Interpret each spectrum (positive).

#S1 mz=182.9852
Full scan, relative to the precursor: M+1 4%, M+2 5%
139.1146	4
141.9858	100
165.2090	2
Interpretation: Reads as inorganic or metal-containing ion. (p = 0.65). RT 12.1 min. Collision energy 35.

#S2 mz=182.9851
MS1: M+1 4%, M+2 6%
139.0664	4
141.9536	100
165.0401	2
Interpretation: Reads as inorganic or metal-containing ion. (p = 0.65). RT 12.0 min. Collision energy 35.

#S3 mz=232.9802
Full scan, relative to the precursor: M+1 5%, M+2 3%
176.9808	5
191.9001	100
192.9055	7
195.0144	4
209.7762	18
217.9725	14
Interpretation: Reads as inorganic or metal-containing ion. (p = 0.80). RT 12.2 min. Collision energy 35.

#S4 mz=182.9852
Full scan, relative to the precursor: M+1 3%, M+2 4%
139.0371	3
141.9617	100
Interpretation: Reads as inorganic or metal-containing ion. (p = 0.65). RT 12.0 min. Collision energy 35.

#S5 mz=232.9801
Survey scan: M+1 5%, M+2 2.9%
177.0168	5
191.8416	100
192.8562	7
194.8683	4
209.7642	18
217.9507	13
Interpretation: Reads as inorganic or metal-containing ion. A better scan would help confirm this. (p = 0.78). RT 11.9 min. Collision energy 35.

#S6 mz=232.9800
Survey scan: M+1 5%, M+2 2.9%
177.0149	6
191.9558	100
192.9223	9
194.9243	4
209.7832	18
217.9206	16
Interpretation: Reads as inorganic or metal-containing ion. A better scan would help confirm this. (p = 0.78). RT 12.1 min. Collision energy 35.

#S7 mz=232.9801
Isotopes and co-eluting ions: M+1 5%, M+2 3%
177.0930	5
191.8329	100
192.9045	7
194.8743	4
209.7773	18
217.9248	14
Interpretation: Reads as inorganic or metal-containing ion. A better scan would help confirm this. (p = 0.78). RT 12.1 min. Collision energy 35.

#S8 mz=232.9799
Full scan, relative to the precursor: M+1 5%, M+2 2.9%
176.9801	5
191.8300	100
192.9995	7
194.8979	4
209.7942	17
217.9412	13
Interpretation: Reads as inorganic or metal-containing ion. (p = 0.65). RT 12.0 min. Collision energy 35.

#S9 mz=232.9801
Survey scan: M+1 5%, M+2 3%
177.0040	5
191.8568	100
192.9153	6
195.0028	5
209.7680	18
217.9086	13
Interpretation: Reads as inorganic or metal-containing ion. A better scan would help confirm this. (p = 0.78). RT 12.0 min. Collision energy 35.

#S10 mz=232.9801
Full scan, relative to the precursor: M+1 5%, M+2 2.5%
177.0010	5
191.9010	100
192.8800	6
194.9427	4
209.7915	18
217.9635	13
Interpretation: Reads as inorganic or metal-containing ion. (p = 0.65). RT 12.2 min. Collision energy 35.

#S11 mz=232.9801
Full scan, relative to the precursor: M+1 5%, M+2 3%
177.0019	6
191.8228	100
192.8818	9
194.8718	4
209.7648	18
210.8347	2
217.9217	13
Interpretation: Reads as inorganic or metal-containing ion. A better scan would help confirm this. (p = 0.78). RT 12.1 min. Collision energy 35.

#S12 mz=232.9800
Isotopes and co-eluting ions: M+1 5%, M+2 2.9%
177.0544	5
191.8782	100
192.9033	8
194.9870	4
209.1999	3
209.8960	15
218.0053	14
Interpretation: Reads as inorganic or metal-containing ion. (p = 0.65). RT 12.3 min. Collision energy 35.

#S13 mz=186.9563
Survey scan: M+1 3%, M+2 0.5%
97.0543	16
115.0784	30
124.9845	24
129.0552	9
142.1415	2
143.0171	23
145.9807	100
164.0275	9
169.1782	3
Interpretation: Reads as inorganic or metal-containing ion. A better scan would help confirm this. (p = 0.78). RT 12.0 min. Collision energy 35.

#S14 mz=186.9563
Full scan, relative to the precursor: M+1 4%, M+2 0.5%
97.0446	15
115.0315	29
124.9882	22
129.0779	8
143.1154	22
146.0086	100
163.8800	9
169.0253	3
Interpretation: Reads as inorganic or metal-containing ion. A better scan would help confirm this. (p = 0.78). RT 12.0 min. Collision energy 35.

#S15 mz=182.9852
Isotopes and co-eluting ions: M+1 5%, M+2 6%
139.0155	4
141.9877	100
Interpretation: Reads as inorganic or metal-containing ion. (p = 0.65). RT 11.9 min. Collision energy 35.

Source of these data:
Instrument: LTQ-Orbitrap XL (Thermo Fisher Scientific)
Sample: a blank or control run
Study: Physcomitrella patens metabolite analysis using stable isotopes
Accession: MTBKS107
